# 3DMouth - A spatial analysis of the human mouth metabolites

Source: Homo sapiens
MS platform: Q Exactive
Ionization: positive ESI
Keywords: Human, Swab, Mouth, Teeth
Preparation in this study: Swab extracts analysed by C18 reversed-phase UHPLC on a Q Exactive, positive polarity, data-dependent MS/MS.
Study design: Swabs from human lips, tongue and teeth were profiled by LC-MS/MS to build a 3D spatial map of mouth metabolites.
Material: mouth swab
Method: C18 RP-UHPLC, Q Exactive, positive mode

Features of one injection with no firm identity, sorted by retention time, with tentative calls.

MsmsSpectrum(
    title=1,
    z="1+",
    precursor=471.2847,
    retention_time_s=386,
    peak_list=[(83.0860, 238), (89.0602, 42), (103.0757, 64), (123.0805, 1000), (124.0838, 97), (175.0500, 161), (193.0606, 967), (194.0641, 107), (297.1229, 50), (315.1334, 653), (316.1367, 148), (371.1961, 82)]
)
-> Tentative composition C27H39N2O5+. (p = 0.52).
Annotated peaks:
371.1961 = C21H27N2O4+
315.1334 = C17H19N2O4+
297.1229 = C17H17N2O3+
193.0606 = C9H9N2O3+
175.0500 = C9H7N2O2+
123.0805 = C8H11O+
103.0757 = C5H11O2+
83.0860 = C6H11+

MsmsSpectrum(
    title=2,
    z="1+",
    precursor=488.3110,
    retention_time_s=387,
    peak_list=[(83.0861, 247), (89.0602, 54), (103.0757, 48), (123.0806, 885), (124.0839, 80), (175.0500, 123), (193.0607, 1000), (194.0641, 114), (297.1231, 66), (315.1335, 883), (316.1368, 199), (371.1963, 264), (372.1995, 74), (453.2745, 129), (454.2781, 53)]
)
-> C27H42N3O5+; most likely C27H38N2O5 as [M+NH4]+. No structure assigned. (p = 0.89).
Annotated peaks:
453.2745 = C27H37N2O4+ loss of H2O + NH3
371.1963 = C21H27N2O4+
315.1335 = C17H19N2O4+
193.0607 = C9H9N2O3+
175.0500 = C9H7N2O2+
123.0806 = C8H11O+
103.0757 = C5H11O2+
83.0861 = C6H11+

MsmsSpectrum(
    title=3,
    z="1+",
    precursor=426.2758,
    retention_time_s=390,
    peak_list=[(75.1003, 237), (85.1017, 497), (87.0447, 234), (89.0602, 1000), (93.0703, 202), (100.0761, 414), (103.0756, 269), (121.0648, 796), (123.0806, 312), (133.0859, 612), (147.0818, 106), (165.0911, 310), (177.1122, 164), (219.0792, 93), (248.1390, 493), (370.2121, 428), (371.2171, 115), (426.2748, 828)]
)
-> Tentative composition C25H36N3O3+. This scan alone may not settle the call. (p = 0.81).
Annotated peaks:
426.2748 = C25H36N3O3+ (precursor)
370.2121 = C21H28N3O3+ loss of C4H8
248.1390 = C13H18N3O2+
165.0911 = C10H13O2+
147.0818 = C10H11O+
123.0806 = C8H11O+
121.0648 = C8H9O+
103.0756 = C5H11O2+
100.0761 = C5H10NO+
93.0703 = C7H9+
87.0447 = C4H7O2+
85.1017 = C6H13+

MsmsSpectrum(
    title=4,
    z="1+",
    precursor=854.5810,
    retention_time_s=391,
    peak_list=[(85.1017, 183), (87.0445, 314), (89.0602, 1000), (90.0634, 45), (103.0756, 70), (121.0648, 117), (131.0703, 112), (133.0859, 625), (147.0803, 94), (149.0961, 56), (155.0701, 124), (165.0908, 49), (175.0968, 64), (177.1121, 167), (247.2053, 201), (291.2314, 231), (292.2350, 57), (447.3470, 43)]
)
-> Tentatively CCCCCCCCCc1ccc(OCCOCCOCCOCCOCCOCCOCCOCCOCCOCCOCCOCCOCCOCCO)cc1 or a related isomer (C43H80O15, [M+NH4]+). (p = 0.52).
Structure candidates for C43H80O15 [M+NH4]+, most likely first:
CCCCCCCCCc1ccc(OCCOCCOCCOCCOCCOCCOCCOCCOCCOCCOCCOCCOCCOCCO)cc1: 33%
CCC(C)CCC(CC)c1ccc(OCCOCCOCCOCCOCCOCCOCCOCCOCCOCCOCCOCCOCCOCCO)cc1: 6%
CCCCCCC(C)(C)c1ccc(OCCOCCOCCOCCOCCOCCOCCOCCOCCOCCOCCOCCOCCOCCO)cc1: 4%
something else: 57%
Annotated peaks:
447.3470 = C28H47O4+
291.2314 = C19H31O2+
247.2053 = C17H27O+
177.1121 = C8H17O4+
175.0968 = C8H15O4+
165.0908 = C10H13O2+
149.0961 = C10H13O+
147.0803 = C10H11O+
131.0703 = C6H11O3+
121.0648 = C8H9O+
103.0756 = C5H11O2+
89.0602 = C4H9O2+
87.0445 = C4H7O2+
85.1017 = C6H13+

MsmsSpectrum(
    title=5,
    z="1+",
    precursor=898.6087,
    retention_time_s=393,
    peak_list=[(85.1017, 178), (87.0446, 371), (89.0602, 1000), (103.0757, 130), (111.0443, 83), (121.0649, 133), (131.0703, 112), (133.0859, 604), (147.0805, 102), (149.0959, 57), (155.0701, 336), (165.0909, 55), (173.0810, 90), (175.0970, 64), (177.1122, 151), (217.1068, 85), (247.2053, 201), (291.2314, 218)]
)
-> Tentatively CCCCCCCCCc1ccc(OCCOCCOCCOCCOCCOCCOCCOCCOCCOCCOCCOCCOCCOCCOCCO)cc1 or a related isomer (C45H84O16, [M+NH4]+). (p = 0.51).
Structure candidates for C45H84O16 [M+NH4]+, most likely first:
CCCCCCCCCc1ccc(OCCOCCOCCOCCOCCOCCOCCOCCOCCOCCOCCOCCOCCOCCOCCO)cc1: 26%
something else: 74%
Annotated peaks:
291.2314 = C19H31O2+
247.2053 = C17H27O+
217.1068 = C10H17O5+
177.1122 = C8H17O4+
175.0970 = C8H15O4+
173.0810 = C8H13O4+
165.0909 = C10H13O2+
149.0959 = C10H13O+
147.0805 = C10H11O+
131.0703 = C6H11O3+
121.0649 = C8H9O+
111.0443 = C6H7O2+
103.0757 = C5H11O2+
89.0602 = C4H9O2+
87.0446 = C4H7O2+
85.1017 = C6H13+

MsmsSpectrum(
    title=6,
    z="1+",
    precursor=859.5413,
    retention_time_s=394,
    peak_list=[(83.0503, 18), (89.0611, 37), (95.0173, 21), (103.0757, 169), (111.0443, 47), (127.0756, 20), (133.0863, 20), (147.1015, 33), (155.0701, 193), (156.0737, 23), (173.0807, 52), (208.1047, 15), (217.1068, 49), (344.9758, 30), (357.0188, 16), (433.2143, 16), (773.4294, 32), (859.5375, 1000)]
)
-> Tentative composition C43H80NaO15+. Another ion of the same compound would help confirm this. (p = 0.73).
Annotated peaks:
859.5375 = C43H80NaO15+ (precursor)
773.4294 = C37H66NaO15+ loss of C6H14
147.1015 = C7H15O3+
127.0756 = C7H11O2+
111.0443 = C6H7O2+
103.0757 = C5H11O2+
89.0611 = C4H9O2+
83.0503 = C5H7O+

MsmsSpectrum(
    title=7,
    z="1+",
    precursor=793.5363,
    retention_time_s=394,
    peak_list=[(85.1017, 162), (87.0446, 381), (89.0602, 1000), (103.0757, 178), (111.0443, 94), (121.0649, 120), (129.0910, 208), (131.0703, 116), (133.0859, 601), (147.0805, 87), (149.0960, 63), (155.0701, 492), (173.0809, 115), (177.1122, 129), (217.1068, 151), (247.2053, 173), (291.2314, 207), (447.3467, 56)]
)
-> Tentatively CCCCCCCCCc1ccc(OCCOCCOCCOCCOCCOCCOCCOCCOCCOCCOCCOCCOCCO)cc1 or a related isomer (C41H76O14, [M+H]+). Class: Phenol ethers. (p = 0.52).
Structure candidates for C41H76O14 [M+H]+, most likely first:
CCCCCCCCCc1ccc(OCCOCCOCCOCCOCCOCCOCCOCCOCCOCCOCCOCCOCCO)cc1: 31%
CCC(C)CCC(CC)c1ccc(OCCOCCOCCOCCOCCOCCOCCOCCOCCOCCOCCOCCOCCO)cc1: 5%
CCCCCCC(C)(C)c1ccc(OCCOCCOCCOCCOCCOCCOCCOCCOCCOCCOCCOCCOCCO)cc1: 3%
something else: 61%
Annotated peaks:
291.2314 = C19H31O2+
247.2053 = C17H27O+
217.1068 = C10H17O5+
177.1122 = C8H17O4+
173.0809 = C8H13O4+
149.0960 = C10H13O+
147.0805 = C10H11O+
131.0703 = C6H11O3+
129.0910 = C7H13O2+
121.0649 = C8H9O+
111.0443 = C6H7O2+
103.0757 = C5H11O2+
89.0602 = C4H9O2+
87.0446 = C4H7O2+
85.1017 = C6H13+

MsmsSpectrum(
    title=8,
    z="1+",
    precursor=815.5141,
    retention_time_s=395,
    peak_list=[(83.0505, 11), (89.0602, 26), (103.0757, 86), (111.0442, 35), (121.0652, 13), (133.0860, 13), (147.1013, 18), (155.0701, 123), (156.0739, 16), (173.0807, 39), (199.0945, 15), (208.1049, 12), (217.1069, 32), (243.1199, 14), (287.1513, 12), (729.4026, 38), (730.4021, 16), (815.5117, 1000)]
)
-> C41H76NaO14+; most likely C41H76O14 as [M+Na]+. No structure assigned. Another ion of the same compound would help confirm this. (p = 0.72).
Annotated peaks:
815.5117 = C41H76NaO14+ (precursor)
729.4026 = C35H62NaO14+ loss of C6H14
287.1513 = C14H23O6+
199.0945 = C8H16NaO4+
147.1013 = C7H15O3+
121.0652 = C8H9O+
111.0442 = C6H7O2+
103.0757 = C5H11O2+
89.0602 = C4H9O2+
83.0505 = C5H7O+
